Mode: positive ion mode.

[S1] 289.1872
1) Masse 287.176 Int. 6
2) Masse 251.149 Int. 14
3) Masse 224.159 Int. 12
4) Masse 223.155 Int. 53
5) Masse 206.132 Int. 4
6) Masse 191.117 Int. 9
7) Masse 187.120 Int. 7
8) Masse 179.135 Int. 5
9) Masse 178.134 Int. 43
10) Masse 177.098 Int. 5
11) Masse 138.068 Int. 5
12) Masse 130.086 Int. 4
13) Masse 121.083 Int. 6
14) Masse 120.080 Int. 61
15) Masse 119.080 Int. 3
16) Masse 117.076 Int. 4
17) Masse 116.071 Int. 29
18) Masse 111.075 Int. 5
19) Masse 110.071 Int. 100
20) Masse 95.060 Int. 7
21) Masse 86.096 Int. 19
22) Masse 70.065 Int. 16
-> By mass alone: 116.071 C5H10NO2+, 95.060 C5H7N2+, 86.096 C5H12N+, 70.065 C4H8N+. Possible markers: 86.096 (leucine or isoleucine immonium), 70.065 (proline immonium). Formula candidates: C12H25N4O4+ (score 0.25, explains 85%). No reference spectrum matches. tR 198 s.

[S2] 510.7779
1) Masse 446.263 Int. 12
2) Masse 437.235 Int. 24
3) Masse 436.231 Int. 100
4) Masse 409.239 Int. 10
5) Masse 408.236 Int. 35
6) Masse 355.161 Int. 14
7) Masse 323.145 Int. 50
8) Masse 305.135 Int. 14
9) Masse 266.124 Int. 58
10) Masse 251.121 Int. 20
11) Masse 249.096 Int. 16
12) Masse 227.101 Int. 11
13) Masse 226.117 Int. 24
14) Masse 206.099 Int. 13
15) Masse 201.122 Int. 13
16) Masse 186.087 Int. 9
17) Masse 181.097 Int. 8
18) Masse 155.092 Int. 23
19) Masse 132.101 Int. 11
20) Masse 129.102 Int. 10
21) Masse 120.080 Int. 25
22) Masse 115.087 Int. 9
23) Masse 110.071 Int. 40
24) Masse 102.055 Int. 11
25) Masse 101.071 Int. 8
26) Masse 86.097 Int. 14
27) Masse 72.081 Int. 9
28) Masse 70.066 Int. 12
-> By mass alone: 115.087 C5H11N2O+, 110.071 C5H8N3+, 102.055 C4H8NO2+, 101.071 C4H9N2O+, 86.097 C5H12N+, 72.081 C4H10N+, 70.066 C4H8N+. Possible markers: 110.071 (histidine immonium). Formula: undetermined. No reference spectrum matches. tR 199 s.

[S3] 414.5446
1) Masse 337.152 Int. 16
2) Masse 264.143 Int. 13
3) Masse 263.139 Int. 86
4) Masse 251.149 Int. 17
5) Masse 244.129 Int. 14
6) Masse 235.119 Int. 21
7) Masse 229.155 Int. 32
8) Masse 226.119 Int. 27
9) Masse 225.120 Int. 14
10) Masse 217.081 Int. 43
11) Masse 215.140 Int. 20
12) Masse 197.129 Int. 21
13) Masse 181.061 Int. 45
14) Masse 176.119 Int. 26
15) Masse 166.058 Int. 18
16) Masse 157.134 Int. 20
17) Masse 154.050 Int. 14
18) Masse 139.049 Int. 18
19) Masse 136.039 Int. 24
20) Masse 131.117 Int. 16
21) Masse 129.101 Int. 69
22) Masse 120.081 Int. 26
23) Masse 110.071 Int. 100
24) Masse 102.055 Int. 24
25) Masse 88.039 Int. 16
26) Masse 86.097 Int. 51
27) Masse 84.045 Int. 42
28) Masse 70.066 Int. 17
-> By mass alone: 157.134 C8H17N2O+, 154.050 C7H8NO3+, 139.049 C6H7N2O2+, 102.055 C4H8NO2+, 88.039 C3H6NO2+, 86.097 C5H12N+, 84.045 C4H6NO+. Possible markers: 86.097 (leucine or isoleucine immonium), 84.045 (glutamate or glutamine fragment). Formula: undetermined. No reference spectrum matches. tR 202 s.

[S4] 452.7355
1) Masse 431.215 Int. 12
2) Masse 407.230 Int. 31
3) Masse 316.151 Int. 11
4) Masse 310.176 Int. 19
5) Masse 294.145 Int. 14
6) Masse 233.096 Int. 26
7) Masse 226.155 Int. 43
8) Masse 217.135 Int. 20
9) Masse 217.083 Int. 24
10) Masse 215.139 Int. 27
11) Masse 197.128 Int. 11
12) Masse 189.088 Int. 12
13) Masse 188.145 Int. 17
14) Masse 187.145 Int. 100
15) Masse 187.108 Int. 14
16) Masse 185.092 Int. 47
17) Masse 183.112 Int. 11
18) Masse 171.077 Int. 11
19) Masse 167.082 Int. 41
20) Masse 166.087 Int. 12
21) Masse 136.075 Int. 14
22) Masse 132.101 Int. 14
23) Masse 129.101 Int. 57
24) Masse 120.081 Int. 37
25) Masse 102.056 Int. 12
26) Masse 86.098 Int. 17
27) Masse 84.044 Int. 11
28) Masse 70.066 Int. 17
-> By mass alone: 102.056 C4H8NO2+, 84.044 C4H6NO+, 70.066 C4H8N+. Possible markers: 70.066 (proline immonium). Formula: undetermined. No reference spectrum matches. tR 203 s.

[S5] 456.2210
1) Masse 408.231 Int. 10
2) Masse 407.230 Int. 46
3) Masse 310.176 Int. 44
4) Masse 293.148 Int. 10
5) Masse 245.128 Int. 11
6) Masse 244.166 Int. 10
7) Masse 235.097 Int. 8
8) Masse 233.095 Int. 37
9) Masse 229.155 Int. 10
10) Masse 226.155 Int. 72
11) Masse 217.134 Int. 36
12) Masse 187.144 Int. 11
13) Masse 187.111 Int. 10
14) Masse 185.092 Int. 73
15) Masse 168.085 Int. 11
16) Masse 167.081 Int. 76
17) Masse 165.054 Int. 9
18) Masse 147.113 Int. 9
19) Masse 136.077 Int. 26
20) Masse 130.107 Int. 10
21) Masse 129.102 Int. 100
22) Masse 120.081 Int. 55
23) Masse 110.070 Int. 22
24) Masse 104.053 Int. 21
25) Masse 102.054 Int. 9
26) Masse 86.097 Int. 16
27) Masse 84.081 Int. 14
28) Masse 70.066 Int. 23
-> By mass alone: 110.070 C5H8N3+, 102.054 C4H8NO2+, 84.081 C5H10N+, 70.066 C4H8N+. Possible markers: 110.070 (histidine immonium), 70.066 (proline immonium). Formula: undetermined. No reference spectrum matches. tR 204 s.

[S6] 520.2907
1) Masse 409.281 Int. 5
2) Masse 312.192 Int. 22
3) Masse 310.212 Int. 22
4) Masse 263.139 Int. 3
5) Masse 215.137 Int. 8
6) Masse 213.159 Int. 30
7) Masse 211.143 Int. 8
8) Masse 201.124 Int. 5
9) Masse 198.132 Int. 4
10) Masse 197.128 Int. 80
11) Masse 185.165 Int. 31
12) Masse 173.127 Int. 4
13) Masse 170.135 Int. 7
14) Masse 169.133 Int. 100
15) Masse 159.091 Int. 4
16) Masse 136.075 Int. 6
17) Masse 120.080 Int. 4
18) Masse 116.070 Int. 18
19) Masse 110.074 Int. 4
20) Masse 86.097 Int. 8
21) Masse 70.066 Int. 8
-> By mass alone: 116.070 C5H10NO2+, 86.097 C5H12N+, 70.066 C4H8N+. Formula: undetermined. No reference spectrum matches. tR 205 s.

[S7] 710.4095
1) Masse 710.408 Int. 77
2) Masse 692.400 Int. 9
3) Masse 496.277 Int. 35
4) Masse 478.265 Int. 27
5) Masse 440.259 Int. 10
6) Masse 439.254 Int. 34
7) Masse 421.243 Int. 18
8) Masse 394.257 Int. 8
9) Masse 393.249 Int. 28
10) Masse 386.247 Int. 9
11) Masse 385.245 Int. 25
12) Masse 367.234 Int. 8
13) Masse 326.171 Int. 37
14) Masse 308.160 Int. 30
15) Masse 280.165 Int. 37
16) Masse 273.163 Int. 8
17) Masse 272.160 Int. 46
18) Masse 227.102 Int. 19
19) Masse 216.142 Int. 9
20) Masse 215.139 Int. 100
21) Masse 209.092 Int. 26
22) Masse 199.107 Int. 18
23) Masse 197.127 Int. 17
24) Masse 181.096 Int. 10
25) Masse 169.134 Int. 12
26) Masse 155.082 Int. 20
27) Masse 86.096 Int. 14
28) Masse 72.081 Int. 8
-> Tentatively CC(C)CC(NC(=O)C(NC(=O)C1CCCN1C(=O)C(N)CCC(=O)O)C(C)C)C(=O)NCC(=O)N1CCCC1C(=O)NC(C(=O)O)C(C)C or a related isomer (C33H55N7O10, [M+H]+). Class: Polypeptides. Confidence 0.66. tR 206 s.
Ranked candidates for C33H55N7O10 [M+H]+: CC(C)CC(NC(=O)C(NC(=O)C1CCCN1C(=O)C(N)CCC(=O)O)C(C)C)C(=O)NCC(=O)N1CCCC1C(=O)NC(C(=O)O)C(C)C, p=66%; not listed, p=34%

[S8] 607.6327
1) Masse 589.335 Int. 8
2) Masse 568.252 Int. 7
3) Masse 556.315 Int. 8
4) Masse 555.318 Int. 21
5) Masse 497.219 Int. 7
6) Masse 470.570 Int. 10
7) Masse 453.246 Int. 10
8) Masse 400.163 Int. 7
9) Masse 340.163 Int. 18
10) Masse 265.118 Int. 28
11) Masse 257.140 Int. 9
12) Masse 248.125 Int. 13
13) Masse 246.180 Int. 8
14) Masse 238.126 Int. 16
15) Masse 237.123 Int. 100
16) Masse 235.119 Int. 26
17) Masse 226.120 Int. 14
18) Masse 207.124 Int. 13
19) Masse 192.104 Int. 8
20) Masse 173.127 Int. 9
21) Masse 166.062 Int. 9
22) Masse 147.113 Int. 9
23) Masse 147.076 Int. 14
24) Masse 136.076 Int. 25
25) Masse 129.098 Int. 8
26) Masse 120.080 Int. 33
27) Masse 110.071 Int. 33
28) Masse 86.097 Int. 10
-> By mass alone: 147.076 C5H11N2O3+. Formula: undetermined. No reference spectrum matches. tR 209 s.

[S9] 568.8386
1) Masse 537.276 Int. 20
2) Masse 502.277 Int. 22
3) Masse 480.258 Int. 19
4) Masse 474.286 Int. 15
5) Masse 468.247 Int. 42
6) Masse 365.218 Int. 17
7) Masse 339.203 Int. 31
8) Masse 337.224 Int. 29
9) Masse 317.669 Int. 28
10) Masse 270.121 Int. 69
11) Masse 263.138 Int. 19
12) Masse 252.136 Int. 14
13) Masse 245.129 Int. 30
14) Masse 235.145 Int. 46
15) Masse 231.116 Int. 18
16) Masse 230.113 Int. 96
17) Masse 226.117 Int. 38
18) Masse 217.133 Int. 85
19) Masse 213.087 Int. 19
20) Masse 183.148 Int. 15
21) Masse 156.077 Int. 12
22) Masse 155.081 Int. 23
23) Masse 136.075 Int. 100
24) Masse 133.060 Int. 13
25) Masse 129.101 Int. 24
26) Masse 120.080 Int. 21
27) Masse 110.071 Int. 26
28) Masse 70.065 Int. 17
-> By mass alone: 110.071 C5H8N3+, 70.065 C4H8N+. Possible markers: 110.071 (histidine immonium), 70.065 (proline immonium). Formula: undetermined. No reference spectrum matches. tR 211 s.

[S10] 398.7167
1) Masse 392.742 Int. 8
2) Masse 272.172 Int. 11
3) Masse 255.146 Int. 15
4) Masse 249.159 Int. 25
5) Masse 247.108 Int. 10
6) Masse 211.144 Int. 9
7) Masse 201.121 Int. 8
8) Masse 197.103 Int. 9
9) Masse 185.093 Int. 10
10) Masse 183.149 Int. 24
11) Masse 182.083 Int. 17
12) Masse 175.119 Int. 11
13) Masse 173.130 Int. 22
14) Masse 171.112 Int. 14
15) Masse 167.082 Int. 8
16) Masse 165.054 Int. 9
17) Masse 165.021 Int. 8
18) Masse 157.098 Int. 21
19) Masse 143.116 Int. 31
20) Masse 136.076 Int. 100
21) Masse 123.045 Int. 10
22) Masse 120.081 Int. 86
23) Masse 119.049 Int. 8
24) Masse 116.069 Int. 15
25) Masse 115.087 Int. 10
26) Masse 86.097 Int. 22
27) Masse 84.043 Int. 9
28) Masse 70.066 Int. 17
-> By mass alone: 136.076 C8H10NO+, 86.097 C5H12N+, 84.043 C4H6NO+, 70.066 C4H8N+. Possible markers: 136.076 (tyrosine immonium), 86.097 (leucine or isoleucine immonium), 70.066 (proline immonium). Formula: undetermined. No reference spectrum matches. tR 211 s.

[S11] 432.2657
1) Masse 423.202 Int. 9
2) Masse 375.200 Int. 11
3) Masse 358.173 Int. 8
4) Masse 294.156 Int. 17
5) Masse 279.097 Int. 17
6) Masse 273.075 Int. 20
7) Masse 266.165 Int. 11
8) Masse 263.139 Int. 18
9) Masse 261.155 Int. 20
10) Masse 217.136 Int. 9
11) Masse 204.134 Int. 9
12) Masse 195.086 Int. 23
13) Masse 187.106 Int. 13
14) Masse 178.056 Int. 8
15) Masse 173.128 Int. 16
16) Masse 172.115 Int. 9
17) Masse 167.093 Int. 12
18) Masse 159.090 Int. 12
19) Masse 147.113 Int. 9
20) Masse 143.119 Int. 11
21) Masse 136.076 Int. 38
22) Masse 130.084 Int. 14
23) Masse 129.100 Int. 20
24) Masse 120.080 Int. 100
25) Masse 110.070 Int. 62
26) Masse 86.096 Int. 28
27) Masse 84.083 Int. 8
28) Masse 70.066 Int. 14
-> By mass alone: 136.076 C8H10NO+, 110.070 C5H8N3+, 86.096 C5H12N+, 70.066 C4H8N+. Possible markers: 136.076 (tyrosine immonium), 110.070 (histidine immonium), 86.096 (leucine or isoleucine immonium). Formula: undetermined. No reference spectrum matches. tR 211 s.

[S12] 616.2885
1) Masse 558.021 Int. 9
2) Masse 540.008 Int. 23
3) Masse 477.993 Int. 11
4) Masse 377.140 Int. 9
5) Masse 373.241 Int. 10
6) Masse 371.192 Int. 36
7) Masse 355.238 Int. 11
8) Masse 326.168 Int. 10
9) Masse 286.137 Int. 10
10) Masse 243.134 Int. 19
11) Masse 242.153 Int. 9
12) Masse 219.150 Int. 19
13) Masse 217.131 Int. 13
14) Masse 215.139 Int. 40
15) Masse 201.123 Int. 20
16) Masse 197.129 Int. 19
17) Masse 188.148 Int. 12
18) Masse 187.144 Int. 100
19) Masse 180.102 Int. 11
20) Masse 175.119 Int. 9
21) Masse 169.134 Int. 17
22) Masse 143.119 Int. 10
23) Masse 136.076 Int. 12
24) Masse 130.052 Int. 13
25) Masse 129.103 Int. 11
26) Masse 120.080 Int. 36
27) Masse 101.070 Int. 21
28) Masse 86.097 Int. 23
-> By mass alone: 136.076 C8H10NO+, 129.103 C6H13N2O+, 101.070 C4H9N2O+, 86.097 C5H12N+. Possible markers: 86.097 (leucine or isoleucine immonium). Formula: undetermined. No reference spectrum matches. tR 213 s.

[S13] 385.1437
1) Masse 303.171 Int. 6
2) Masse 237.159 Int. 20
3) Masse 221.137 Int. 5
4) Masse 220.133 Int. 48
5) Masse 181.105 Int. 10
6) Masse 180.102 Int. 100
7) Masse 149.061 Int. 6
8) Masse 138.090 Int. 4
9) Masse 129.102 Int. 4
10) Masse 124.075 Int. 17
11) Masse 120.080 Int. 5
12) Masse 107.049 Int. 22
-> By mass alone: 107.049 C7H7O+. Formula candidates: C17H25N2O6S+ (score 0.12, explains 86%). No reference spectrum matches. tR 213 s.

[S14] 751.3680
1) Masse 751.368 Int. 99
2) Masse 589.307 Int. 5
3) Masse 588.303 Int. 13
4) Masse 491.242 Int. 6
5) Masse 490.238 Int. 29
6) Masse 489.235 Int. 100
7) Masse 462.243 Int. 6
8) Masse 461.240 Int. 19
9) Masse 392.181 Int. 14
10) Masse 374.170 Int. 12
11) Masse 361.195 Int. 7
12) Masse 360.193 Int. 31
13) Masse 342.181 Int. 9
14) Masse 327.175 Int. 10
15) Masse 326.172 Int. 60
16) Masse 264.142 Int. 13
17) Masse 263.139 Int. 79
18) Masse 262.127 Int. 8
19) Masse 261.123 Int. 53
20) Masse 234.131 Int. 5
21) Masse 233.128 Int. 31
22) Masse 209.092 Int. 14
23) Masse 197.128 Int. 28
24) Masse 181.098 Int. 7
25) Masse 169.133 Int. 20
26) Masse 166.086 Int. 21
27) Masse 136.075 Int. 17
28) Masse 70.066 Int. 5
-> [M+H]+ of C38H50N6O10; probably CC(C)C(NC(=O)C1CCCN1C(=O)C(N)Cc1ccc(O)cc1)C(=O)NC(CCC(=O)O)C(=O)N1CCCC1C(=O)NC(Cc1ccccc1)C(=O)O or a near isomer. Confidence 0.78. tR 215 s.
Ranked candidates for C38H50N6O10 [M+H]+: CC(C)C(NC(=O)C1CCCN1C(=O)C(N)Cc1ccc(O)cc1)C(=O)NC(CCC(=O)O)C(=O)N1CCCC1C(=O)NC(Cc1ccccc1)C(=O)O, p=78%; not listed, p=22%

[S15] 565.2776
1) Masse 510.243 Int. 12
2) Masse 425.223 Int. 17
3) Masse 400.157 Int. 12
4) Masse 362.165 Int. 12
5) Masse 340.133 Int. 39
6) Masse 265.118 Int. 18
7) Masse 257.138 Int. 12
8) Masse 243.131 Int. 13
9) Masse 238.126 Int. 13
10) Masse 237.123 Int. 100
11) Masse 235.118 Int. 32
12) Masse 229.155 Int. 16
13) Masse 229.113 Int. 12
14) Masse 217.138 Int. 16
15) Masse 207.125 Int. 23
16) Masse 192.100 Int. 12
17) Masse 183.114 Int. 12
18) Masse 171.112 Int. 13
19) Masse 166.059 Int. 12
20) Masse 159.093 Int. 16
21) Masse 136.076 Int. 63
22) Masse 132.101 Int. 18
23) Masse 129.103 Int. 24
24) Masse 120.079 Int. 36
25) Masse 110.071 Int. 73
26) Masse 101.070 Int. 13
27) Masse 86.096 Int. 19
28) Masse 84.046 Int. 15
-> By mass alone: 136.076 C8H10NO+, 110.071 C5H8N3+, 101.070 C4H9N2O+, 86.096 C5H12N+. Possible markers: 136.076 (tyrosine immonium), 110.071 (histidine immonium), 86.096 (leucine or isoleucine immonium). Formula: undetermined. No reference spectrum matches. tR 216 s.

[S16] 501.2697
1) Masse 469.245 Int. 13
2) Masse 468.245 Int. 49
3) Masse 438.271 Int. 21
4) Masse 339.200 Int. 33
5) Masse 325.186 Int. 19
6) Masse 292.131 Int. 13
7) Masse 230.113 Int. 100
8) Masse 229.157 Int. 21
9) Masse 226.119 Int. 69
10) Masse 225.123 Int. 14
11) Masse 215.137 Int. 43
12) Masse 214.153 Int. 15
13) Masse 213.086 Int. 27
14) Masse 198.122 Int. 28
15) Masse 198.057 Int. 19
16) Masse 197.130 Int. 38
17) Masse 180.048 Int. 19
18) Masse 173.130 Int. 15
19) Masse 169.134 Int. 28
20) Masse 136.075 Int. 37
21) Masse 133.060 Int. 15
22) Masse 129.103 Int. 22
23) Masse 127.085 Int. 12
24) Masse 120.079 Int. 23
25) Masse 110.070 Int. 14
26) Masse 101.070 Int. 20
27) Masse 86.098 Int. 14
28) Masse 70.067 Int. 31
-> By mass alone: 169.134 C9H17N2O+, 110.070 C5H8N3+, 101.070 C4H9N2O+. Formula: undetermined. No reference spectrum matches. tR 216 s.

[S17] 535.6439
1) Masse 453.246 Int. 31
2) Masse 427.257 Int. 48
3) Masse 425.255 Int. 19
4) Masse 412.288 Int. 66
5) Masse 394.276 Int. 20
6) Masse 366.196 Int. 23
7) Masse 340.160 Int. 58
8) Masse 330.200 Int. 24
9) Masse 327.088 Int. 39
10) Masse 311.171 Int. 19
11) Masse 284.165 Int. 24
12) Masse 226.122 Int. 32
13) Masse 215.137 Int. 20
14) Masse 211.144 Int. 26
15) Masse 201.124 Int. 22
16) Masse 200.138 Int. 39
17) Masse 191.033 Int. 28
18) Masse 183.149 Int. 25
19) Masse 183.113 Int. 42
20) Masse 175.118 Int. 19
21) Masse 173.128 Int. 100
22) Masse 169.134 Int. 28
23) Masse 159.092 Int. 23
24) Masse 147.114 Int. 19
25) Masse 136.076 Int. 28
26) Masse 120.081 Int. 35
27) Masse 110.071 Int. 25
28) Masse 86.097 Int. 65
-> By mass alone: 169.134 C9H17N2O+, 136.076 C8H10NO+, 110.071 C5H8N3+, 86.097 C5H12N+. Possible markers: 136.076 (tyrosine immonium), 110.071 (histidine immonium), 86.097 (leucine or isoleucine immonium). Formula: undetermined. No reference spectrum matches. tR 216 s.

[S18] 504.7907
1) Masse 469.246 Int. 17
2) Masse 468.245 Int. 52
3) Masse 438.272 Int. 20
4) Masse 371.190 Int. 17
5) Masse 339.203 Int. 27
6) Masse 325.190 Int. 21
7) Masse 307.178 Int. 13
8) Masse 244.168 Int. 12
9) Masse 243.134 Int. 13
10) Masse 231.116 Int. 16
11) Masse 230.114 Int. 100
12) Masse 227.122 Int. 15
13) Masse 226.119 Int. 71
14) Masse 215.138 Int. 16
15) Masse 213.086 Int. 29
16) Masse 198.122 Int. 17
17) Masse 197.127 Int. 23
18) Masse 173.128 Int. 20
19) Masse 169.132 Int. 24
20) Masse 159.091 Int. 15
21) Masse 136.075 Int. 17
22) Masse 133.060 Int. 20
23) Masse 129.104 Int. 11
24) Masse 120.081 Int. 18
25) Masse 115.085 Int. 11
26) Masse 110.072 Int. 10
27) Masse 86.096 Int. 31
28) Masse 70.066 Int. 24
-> By mass alone: 159.091 C10H11N2+, 86.096 C5H12N+. Possible markers: 86.096 (leucine or isoleucine immonium). Formula: undetermined. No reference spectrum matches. tR 217 s.

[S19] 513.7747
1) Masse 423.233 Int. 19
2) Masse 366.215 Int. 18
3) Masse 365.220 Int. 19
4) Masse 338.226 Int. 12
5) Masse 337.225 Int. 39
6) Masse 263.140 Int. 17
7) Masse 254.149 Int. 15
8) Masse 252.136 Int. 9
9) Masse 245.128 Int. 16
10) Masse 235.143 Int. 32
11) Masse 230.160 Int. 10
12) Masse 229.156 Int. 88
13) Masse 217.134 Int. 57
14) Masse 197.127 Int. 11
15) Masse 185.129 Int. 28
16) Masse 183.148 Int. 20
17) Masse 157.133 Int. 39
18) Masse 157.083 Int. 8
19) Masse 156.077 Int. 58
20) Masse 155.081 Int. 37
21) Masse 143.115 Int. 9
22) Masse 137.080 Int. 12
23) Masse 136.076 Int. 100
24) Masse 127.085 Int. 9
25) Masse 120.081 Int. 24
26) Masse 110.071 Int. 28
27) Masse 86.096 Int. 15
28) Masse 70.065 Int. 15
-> By mass alone: 136.076 C8H10NO+, 86.096 C5H12N+, 70.065 C4H8N+. Possible markers: 136.076 (tyrosine immonium). Formula: undetermined. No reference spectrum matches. tR 218 s.

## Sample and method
Source: Mus musculus
Instrument: impact
This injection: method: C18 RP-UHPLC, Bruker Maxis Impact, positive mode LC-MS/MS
